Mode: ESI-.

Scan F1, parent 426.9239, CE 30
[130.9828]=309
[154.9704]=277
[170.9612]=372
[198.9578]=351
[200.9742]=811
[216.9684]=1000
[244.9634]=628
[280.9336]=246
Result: Likely inorganic or metal-containing ion. RT = 0.5 min

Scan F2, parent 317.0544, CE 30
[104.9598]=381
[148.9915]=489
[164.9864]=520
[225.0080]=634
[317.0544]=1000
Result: Likely formula C9H18O10S ([M-H]-, ion C9H17O10S-). This scan alone may not settle the call. RT = 0.5 min.
Possible structures for C9H18O10S [M-H]- (probability): O=S(=O)(O)CC1OC(OCC(O)CO)C(O)C(O)C1O, p=0.30 | O=S(=O)(O)CC1OC(OC(CO)CO)C(O)C(O)C1O, p=0.24 | O=S(=O)(O)CC1OC(C(O)C(O)CO)C(O)C(O)C1O, p=0.03 | other, p=0.43
Assigned peaks: 148.9915 = C4H5O4S- | 164.9864 = C4H5O5S- | 225.0080 = C6H9O7S- | 317.0544 = C9H17O10S- (precursor)

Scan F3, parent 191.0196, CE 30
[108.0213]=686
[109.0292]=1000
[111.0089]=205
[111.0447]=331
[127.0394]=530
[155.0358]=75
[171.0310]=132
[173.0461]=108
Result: Best ion formula, uncertain: C6H7O7-. The spectrum may be mixed. RT = 0.6 min

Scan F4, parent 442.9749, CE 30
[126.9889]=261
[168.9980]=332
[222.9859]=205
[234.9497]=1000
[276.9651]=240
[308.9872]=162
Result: Likely inorganic or metal-containing ion. This scan alone may not settle the call. RT = 0.7 min

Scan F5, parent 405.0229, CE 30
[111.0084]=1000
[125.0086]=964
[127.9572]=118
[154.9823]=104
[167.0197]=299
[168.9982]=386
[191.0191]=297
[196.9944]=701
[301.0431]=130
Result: Fragments with one fitting formula: 111.0084 C5H3O3-. Ranked ion formulas (unconfirmed): C8H15N4O11P2- 0.17. RT = 0.8 min

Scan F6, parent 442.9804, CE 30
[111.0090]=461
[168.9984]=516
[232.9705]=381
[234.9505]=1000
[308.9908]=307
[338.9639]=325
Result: Likely inorganic or metal-containing ion. This scan alone may not settle the call. RT = 0.8 min

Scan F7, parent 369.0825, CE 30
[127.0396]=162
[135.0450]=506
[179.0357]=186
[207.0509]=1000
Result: Likely formula C16H18O10 ([M-H]-, ion C16H17O10-). RT = 0.8 min.
Possible structures for C16H18O10 [M-H]- (probability): O=C(C=Cc1ccc(O)c(O)c1)OC1CC(O)(C(=O)O)C(O)C(O)C1O, p=0.21 | O=C(C=Cc1ccc(O)c(O)c1)OC1C(O)C(O)CC(O)(C(=O)O)C1O (in silico), p=0.09 | other, p=0.70
Assigned peaks: 127.0396 = C6H7O3- | 135.0450 = C8H7O2- | 179.0357 = C9H7O4- | 207.0509 = C7H11O7-

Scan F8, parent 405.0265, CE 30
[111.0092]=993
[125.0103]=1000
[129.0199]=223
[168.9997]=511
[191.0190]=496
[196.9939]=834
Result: Fragments with one fitting formula: 129.0199 C5H5O4-, 111.0092 C5H3O3-. RT = 0.8 min

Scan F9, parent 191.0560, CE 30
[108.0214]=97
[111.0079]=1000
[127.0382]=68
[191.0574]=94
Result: Tentatively Quinic acid, O=C(O)C1(O)CC(O)C(O)C(O)C1 or a related isomer (C7H12O6, [M-H]-). The spectrum may be mixed. RT = 0.9 min.
Possible structures for C7H12O6 [M-H]- (probability): Quinic acid, O=C(O)C1(O)CC(O)C(O)C(O)C1, p=0.28 | other, p=0.72
Assigned peaks: 111.0079 = C5H3O3- | 191.0574 = C7H11O6- (precursor)

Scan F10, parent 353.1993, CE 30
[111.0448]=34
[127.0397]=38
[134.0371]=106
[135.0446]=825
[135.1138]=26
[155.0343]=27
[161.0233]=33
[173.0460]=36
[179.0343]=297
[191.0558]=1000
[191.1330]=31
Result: Ranked ion formulas (unconfirmed): C19H29O6- 0.30. The spectrum may be mixed. RT = 1.3 min

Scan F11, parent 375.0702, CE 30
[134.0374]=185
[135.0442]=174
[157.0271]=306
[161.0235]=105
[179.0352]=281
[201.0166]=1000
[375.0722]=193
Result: [M+Na-2H]- of C16H18O9, probably Chlorogenic Acid, O=C(C=Cc1ccc(O)c(O)c1)OC1CC(O)(C(=O)O)CC(O)C1O. Class: Cinnamic acids and derivatives. Another ion of the same compound would help confirm this. RT = 1.3 min.
Assigned peaks: 134.0374 = C8H6O2-• | 135.0442 = C8H7O2- (*C=Cc1ccc(O)c(O)c1) | 157.0271 = C8H6NaO2- | 161.0235 = C9H5O3- (*C(=O)C=Cc1ccc(O)c(O)c1) | 179.0352 = C9H7O4- caffeate | 201.0166 = C9H6NaO4- | 375.0722 = C16H16NaO9- (precursor)

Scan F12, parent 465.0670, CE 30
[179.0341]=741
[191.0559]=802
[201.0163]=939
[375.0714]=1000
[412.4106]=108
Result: Best ion formula, uncertain: C18H16F3O11-. Another ion of the same compound would help confirm this. RT = 1.3 min.
Assigned peaks: 179.0341 = C9H7O4- | 191.0559 = C7H11O6-

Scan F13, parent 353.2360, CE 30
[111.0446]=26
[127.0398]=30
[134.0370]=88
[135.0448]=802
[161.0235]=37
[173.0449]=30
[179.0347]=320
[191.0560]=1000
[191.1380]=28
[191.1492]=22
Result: Composition C20H33O5-; not identified further. The spectrum may be mixed. RT = 1.4 min.
Possible structures for C20H34O5 [M-H]- (probability): CC1CCC2(CO)C(C(=O)O)=CCCC2C1(C)CCC(CO)CCO, p=0.16 | other, p=0.84
Assigned peaks: 135.0448 = C8H7O2- | 179.0347 = C9H7O4-

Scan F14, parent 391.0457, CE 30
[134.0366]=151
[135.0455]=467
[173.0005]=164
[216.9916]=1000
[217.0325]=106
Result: Ranked ion formulas (unconfirmed): C13H15N2O10S- 0.27. RT = 1.4 min

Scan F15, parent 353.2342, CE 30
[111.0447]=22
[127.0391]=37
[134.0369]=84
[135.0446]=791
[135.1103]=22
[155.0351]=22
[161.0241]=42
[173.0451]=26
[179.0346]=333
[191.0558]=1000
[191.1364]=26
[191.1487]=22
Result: Composition C20H33O5-; not identified further. The spectrum may be mixed. RT = 1.4 min.
Possible structures for C20H34O5 [M-H]- (probability): CC1CCC2(CO)C(C(=O)O)=CCCC2C1(C)CCC(CO)CCO, p=0.16 | other, p=0.84
Assigned peaks: 135.0446 = C8H7O2- | 161.0241 = C9H5O3- | 179.0346 = C9H7O4-

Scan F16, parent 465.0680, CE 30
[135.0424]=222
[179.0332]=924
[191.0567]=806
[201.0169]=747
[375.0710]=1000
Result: Best ion formula, uncertain: C18H16F3O11-. Another ion of the same compound would help confirm this. RT = 1.5 min.
Assigned peaks: 135.0424 = C6H6F3- | 179.0332 = C7H6F3O2- | 191.0567 = C7H11O6- | 201.0169 = C9H4F3O2-

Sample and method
Organism or sample type: Ipomoea batatas
MS platform: Shimadzu LCMS-9030
Extract: 80% methanol
Material: leaves
Method: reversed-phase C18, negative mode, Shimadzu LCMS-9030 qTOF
Strain: Blesbok
This injection: chromatography: Reversed phase; Shim pack Velox C18 (100 x 2.1 mm, 2.7 um); number: 1
Project: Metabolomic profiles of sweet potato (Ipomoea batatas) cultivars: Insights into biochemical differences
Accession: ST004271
